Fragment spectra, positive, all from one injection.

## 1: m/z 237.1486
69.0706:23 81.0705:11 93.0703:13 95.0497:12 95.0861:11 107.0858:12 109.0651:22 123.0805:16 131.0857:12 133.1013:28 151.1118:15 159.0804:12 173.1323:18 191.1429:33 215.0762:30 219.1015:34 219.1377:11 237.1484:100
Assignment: C14H21O3+; most likely C14H20O3 as [M+H]+. No structure assigned. Confidence 0.80. Observed at 2.7 min.
Fragment ions: 69.0706 C5H9+; 81.0705 C6H9+; 93.0703 C7H9+; 95.0497 C6H7O+; 95.0861 C7H11+; 107.0858 C8H11+; 109.0651 C7H9O+; 123.0805 C8H11O+; 131.0857 C10H11+; 133.1013 C10H13+; 151.1118 C10H15O+; 159.0804 C11H11O+; 173.1323 C13H17+; 191.1429 C13H19O+; 219.1377 C14H19O2+; 237.1484 C14H21O3+ (precursor)

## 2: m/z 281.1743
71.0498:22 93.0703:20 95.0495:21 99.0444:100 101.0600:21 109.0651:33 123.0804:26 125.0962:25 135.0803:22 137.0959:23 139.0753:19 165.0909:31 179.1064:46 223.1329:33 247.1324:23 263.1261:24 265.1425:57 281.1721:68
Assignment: C16H25O4+; most likely C16H24O4 as [M+H]+. No structure assigned. Confidence 0.84. Observed at 2.9 min.
Possible structures for C16H24O4 [M+H]+ (probability): 9% 2,7,13,18-tetraoxatetracyclo[10.8.0.03,8.014,19]icos-9-ene, C1=CC2OCCCC2OC2CC3OCCCC3OC2C1; 6% 2,7,12,17-tetraoxatetracyclo[9.9.0.03,8.013,18]icos-4-ene, C1=CC2OC3CCC4OCCCC4OC3CCC2OC1; 85% none of these
Fragment ions: 71.0498 C4H7O+; 93.0703 C7H9+; 95.0495 C6H7O+; 99.0444 C5H7O2+; 101.0600 C5H9O2+; 109.0651 C7H9O+; 123.0804 C8H11O+; 125.0962 C8H13O+; 135.0803 C9H11O+; 137.0959 C9H13O+; 139.0753 C8H11O2+; 165.0909 C10H13O2+; 179.1064 C11H15O2+; 223.1329 C13H19O3+; 247.1324 C15H19O3+; 281.1721 C16H25O4+ (precursor)

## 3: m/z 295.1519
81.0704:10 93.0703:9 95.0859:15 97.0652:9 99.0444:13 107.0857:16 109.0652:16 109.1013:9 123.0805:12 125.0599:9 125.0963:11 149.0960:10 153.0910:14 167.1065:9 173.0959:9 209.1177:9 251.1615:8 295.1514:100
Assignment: Tentative composition C14H24NaO5+. This ion alone may not settle the call. Confidence 0.85. Observed at 2.9 min.
Fragment ions: 81.0704 C6H9+; 93.0703 C7H9+; 95.0859 C7H11+; 97.0652 C6H9O+; 99.0444 C5H7O2+; 107.0857 C8H11+; 109.0652 C7H9O+; 109.1013 C8H13+; 123.0805 C8H11O+; 125.0599 C7H9O2+; 125.0963 C8H13O+; 149.0960 C10H13O+; 153.0910 C9H13O2+; 167.1065 C10H15O2+; 173.0959 C12H13O+; 209.1177 C12H17O3+; 251.1615 C13H24NaO3+; 295.1514 C14H24NaO5+ (precursor)

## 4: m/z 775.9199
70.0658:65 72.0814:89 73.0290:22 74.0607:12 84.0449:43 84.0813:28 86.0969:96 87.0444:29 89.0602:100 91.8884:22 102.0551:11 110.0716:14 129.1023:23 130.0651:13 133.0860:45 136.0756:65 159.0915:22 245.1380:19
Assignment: Small ions: 159.0915 C10H11N2+, 136.0756 C8H10NO+, 133.0860 C6H13O3+, 130.0651 C9H8N+, 129.1023 C6H13N2O+, 110.0716 C5H8N3+, 102.0551 C4H8NO2+, 89.0602 C4H9O2+, 87.0444 C4H7O2+, 86.0969 C5H12N+, 84.0813 C5H10N+, 84.0449 C4H6NO+, 73.0290 C3H5O2+. Observed at 3.4 min.

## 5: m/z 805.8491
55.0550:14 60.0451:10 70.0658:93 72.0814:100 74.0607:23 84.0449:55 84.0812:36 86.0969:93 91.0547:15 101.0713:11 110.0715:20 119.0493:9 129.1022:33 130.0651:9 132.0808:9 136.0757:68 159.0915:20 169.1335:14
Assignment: Small ions: 169.1335 C9H17N2O+, 159.0915 C10H11N2+, 136.0757 C8H10NO+, 132.0808 C9H10N+, 130.0651 C9H8N+, 129.1022 C6H13N2O+, 110.0715 C5H8N3+, 101.0713 C4H9N2O+, 91.0547 C7H7+, 86.0969 C5H12N+, 84.0812 C5H10N+, 84.0449 C4H6NO+. Observed at 3.4 min.

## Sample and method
Study organism: Homo sapiens
Instrument: Q Exactive
Study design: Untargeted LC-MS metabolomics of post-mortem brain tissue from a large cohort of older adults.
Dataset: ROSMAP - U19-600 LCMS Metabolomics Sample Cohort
Tags: brain
Repository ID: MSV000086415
